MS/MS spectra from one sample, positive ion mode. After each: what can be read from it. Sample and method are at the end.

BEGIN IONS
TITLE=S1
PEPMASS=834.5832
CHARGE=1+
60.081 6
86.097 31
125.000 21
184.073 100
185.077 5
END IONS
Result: Tentatively the lipid PC 36:2;O3 (C44H84NO11P, [M+H]+). (p = 0.53). RT 205 s.
Fragment ions: 60.081 C3H10N+; 86.097 C5H12N+; 125.000 C2H6O4P+; 184.073 C5H15NO4P+

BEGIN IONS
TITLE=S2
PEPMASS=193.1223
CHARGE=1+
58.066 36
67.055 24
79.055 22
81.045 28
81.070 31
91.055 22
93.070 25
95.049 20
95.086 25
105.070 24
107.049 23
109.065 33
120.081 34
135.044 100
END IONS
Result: Small ions: 120.081 C8H10N+, 105.070 C8H9+, 95.086 C7H11+, 93.070 C7H9+, 91.055 C7H7+, 81.070 C6H9+, 79.055 C6H7+, 67.055 C5H7+, 58.066 C3H8N+. Possible markers: 120.081 (phenylalanine immonium), 91.055 (benzyl or tropylium). No formula scored well. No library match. RT 325 s.

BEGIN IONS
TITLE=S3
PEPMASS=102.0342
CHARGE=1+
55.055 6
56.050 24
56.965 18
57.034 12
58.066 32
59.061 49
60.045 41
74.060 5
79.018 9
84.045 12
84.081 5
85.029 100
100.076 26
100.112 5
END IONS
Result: No formula scored well. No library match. RT 343 s.

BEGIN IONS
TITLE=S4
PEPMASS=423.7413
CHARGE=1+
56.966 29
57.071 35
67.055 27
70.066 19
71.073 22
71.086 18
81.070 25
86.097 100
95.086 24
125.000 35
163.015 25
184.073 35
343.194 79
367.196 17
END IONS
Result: Small ions: 95.086 C7H11+, 86.097 C5H12N+, 81.070 C6H9+, 71.086 C5H11+, 70.066 C4H8N+, 67.055 C5H7+, 57.071 C4H9+. Possible markers: 70.066 (proline immonium). No formula scored well. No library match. RT 349 s.

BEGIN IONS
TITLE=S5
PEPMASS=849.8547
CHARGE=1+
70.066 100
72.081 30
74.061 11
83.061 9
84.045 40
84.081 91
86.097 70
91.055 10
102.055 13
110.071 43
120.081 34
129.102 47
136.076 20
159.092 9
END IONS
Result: Small ions: 159.092 C10H11N2+, 120.081 C8H10N+, 102.055 C4H8NO2+, 91.055 C7H7+, 86.097 C5H12N+, 84.081 C5H10N+, 84.045 C4H6NO+, 83.061 C4H7N2+, 74.061 C3H8NO+, 72.081 C4H10N+, 70.066 C4H8N+. Possible markers: 120.081 (phenylalanine immonium), 84.081 (lysine or pipecolate immonium), 84.045 (glutamate or glutamine fragment). No formula scored well. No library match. RT 354 s.

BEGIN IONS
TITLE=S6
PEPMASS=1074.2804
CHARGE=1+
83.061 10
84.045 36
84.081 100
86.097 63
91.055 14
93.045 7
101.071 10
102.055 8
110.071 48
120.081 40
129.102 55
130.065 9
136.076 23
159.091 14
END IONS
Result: Small ions: 159.091 C10H11N2+, 130.065 C9H8N+, 120.081 C8H10N+, 102.055 C4H8NO2+, 101.071 C4H9N2O+, 93.045 C5H5N2+, 91.055 C7H7+, 86.097 C5H12N+, 84.081 C5H10N+, 84.045 C4H6NO+, 83.061 C4H7N2+. Possible markers: 120.081 (phenylalanine immonium), 84.081 (lysine or pipecolate immonium), 84.045 (glutamate or glutamine fragment). No formula scored well. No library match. RT 354 s.

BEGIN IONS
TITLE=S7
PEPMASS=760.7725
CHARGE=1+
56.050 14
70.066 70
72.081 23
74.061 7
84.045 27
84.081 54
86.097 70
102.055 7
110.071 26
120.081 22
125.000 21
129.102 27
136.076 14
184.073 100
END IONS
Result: Small ions: 120.081 C8H10N+, 110.071 C5H8N3+, 102.055 C4H8NO2+, 86.097 C5H12N+, 84.081 C5H10N+, 84.045 C4H6NO+, 74.061 C3H8NO+, 72.081 C4H10N+, 70.066 C4H8N+, 56.050 C3H6N+. Possible markers: 120.081 (phenylalanine immonium), 110.071 (histidine immonium), 84.081 (lysine or pipecolate immonium). No formula scored well. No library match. RT 355 s.

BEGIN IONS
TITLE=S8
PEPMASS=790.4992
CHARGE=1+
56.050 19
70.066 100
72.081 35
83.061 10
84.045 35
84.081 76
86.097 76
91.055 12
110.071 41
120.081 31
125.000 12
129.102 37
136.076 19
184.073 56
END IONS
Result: Small ions: 120.081 C8H10N+, 91.055 C7H7+, 86.097 C5H12N+, 84.081 C5H10N+, 84.045 C4H6NO+, 83.061 C4H7N2+, 72.081 C4H10N+, 70.066 C4H8N+, 56.050 C3H6N+. Possible markers: 120.081 (phenylalanine immonium), 84.081 (lysine or pipecolate immonium), 84.045 (glutamate or glutamine fragment). No formula scored well. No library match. RT 356 s.

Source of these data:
Source: Mus musculus
Instrument: Q Exactive Plus
Sample: treatment: infected, benznidazole; strain: C3H/HeJ; method: C8 column, positive mode, Q Exactive Plus; health: acute Chagas disease; material: liver; time: 17 days after infection
Title: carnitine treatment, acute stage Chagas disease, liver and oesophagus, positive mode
